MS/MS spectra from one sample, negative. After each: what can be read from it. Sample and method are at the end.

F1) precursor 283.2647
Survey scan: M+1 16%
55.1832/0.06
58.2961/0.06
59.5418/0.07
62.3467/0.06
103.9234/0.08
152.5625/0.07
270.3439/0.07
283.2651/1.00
Composition C18H35O2-; not identified further. This scan alone may not settle the call. Observed at 1186 s. Collision energy 77.

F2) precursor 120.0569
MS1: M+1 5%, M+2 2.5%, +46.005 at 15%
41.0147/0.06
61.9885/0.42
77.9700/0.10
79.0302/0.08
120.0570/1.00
Ion formula probably C6H6N3-. This scan alone may not settle the call. Observed at 1189 s. Collision energy 77.

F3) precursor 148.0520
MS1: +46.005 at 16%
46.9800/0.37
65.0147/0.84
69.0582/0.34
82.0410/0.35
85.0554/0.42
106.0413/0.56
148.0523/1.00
Likely formula C7H7N3O ([M-H]-, ion C7H6N3O-). Observed at 1192 s. Collision energy 77.
Peaks:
  148.0523 = C7H6N3O- (precursor)
  106.0413 = C5H4N3- loss of C2H2O
  82.0410 = C3H4N3- loss of C4H2O
  65.0147 = C3HN2- loss of C4H5NO

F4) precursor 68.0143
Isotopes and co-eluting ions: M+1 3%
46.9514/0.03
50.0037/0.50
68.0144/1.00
Likely formula C3H3NO ([M-H]-, ion C3H2NO-). This scan alone may not settle the call. Observed at 1189 s. Collision energy 77.
Peaks:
  68.0144 = C3H2NO- (precursor)
  50.0037 = C3N- loss of H2O

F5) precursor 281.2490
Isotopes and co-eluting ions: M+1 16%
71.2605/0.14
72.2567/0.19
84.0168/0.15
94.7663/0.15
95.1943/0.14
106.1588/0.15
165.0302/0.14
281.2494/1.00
Composition C18H33O2-; not identified further. This scan alone may not settle the call. Some main peaks are unassigned, so the spectrum may be mixed. Observed at 1189 s. Collision energy 77.

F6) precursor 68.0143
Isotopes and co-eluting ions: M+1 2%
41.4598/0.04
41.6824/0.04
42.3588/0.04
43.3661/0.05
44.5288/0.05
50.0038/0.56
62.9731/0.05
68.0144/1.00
Likely formula C3H3NO ([M-H]-, ion C3H2NO-). This scan alone may not settle the call. Observed at 1192 s. Collision energy 77.
Peaks:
  68.0144 = C3H2NO- (precursor)
  50.0038 = C3N- loss of H2O
Possible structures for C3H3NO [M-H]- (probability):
  2-aminocycloprop-2-en-1-one, Nc1cc1=O, p=0.12
  Propiolamide, C#CC(N)=O, p=0.05
  2-hydroxyprop-2-enenitrile, C=C(O)C#N, p=0.03
  other, p=0.80

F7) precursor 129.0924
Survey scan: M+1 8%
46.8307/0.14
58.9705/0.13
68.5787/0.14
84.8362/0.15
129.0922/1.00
Ion formula probably C7H13O2-. This scan alone may not settle the call. Observed at 1186 s. Collision energy 77.

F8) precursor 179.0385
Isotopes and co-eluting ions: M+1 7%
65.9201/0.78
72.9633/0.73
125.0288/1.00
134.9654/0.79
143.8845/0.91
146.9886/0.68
Composition C6H11O4S-; not identified further. This scan alone may not settle the call. Some main peaks are unassigned, so the spectrum may be mixed. Observed at 1189 s. Collision energy 77.

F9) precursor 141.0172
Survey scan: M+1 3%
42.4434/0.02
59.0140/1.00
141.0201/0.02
Ion formula probably C4H6NaO4-. This ion alone may not settle the call. Observed at 1187 s. Collision energy 77.
Peaks:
  59.0140 = C2H3O2- loss of C2H3NaO2

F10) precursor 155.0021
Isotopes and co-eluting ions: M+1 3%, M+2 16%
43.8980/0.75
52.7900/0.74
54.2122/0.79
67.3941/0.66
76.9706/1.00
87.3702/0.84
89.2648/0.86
Ion formula probably C3H7O5S-. This scan alone may not settle the call. Observed at 1189 s. Collision energy 77.

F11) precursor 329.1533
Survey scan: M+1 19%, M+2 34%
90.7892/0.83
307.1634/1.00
Ion formula probably C17H26ClO4-. This scan alone may not settle the call. Some main peaks are unassigned, so the spectrum may be mixed. Observed at 1192 s. Collision energy 77.

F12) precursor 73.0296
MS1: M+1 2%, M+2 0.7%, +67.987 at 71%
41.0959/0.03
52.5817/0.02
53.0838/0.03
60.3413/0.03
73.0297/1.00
Composition C3H5O2-; not identified further. This scan alone may not settle the call. Observed at 1190 s. Collision energy 77.

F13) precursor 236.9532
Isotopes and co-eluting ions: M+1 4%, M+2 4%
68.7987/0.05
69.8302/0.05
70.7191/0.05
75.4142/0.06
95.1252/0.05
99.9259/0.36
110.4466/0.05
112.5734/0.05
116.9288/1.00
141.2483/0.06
Reads as inorganic or metal-containing ion. This scan alone may not settle the call. Observed at 1189 s. Collision energy 77.

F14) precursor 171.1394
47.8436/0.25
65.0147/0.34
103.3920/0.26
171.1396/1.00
Composition C10H19O2-; not identified further. This scan alone may not settle the call. The spectrum may be mixed. Observed at 1188 s. Collision energy 77.

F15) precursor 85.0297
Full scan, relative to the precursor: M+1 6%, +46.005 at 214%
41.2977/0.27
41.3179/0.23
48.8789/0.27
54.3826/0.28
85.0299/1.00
Composition C4H5O2-; not identified further. This scan alone may not settle the call. Observed at 1192 s. Collision energy 77.

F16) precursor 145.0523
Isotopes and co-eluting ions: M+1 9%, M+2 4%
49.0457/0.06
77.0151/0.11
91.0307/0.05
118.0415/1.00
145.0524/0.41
Likely formula C7H6N4 ([M-H]-, ion C7H5N4-). This scan alone may not settle the call. Observed at 1190 s. Collision energy 77.
Peaks:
  145.0524 = C7H5N4- (precursor)
  118.0415 = C6H4N3- loss of HCN
  91.0307 = C5H3N2- loss of C2H2N2
  77.0151 = C4HN2- loss of C3H4N2

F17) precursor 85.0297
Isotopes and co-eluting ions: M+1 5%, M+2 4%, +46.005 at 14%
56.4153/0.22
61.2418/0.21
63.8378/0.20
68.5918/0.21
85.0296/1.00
Composition C4H5O2-; not identified further. This scan alone may not settle the call. Observed at 1188 s. Collision energy 77.

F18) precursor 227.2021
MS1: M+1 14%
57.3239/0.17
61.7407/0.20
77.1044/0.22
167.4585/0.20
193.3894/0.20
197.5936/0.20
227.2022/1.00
Composition C14H27O2-; not identified further. This scan alone may not settle the call. Some main peaks are unassigned, so the spectrum may be mixed. Observed at 1189 s. Collision energy 77.

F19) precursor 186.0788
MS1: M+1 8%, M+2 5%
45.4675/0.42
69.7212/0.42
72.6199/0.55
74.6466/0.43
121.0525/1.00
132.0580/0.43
Composition C9H8N5-; not identified further. This scan alone may not settle the call. Some main peaks are unassigned, so the spectrum may be mixed. Observed at 1189 s. Collision energy 77.

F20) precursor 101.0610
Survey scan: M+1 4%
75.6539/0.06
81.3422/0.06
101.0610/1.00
Composition C5H9O2-; not identified further. This scan alone may not settle the call. Observed at 1187 s. Collision energy 77.

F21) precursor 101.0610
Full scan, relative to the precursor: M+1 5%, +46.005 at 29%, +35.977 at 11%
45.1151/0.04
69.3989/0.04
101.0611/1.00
Composition C5H9O2-; not identified further. This scan alone may not settle the call. Observed at 1191 s. Collision energy 77.

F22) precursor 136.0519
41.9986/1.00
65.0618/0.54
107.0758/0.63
Likely formula C6H7N3O ([M-H]-, ion C6H6N3O-). Observed at 1193 s. Collision energy 77.

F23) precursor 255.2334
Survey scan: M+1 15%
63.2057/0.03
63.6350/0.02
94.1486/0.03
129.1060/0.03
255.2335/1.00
Composition C16H31O2-; not identified further. This scan alone may not settle the call. Observed at 1188 s. Collision energy 77.

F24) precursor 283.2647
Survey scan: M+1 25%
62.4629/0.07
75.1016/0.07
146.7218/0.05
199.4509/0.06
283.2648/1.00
Composition C18H35O2-; not identified further. This scan alone may not settle the call. Observed at 1191 s. Collision energy 77.

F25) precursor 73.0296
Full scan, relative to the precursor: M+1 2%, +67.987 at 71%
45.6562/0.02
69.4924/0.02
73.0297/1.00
Composition C3H5O2-; not identified further. This scan alone may not settle the call. Observed at 1187 s. Collision energy 77.

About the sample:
Organism: Escherichia coli
MS platform: Thermo Orbitrap Exploris 240
Preparation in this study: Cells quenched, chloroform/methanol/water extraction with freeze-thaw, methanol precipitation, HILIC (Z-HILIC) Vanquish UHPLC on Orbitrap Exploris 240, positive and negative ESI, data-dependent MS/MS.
Dose: 4x MIC
Material: bacterial cell pellet
Time: 4 h
Strain: clinical isolate
Dataset: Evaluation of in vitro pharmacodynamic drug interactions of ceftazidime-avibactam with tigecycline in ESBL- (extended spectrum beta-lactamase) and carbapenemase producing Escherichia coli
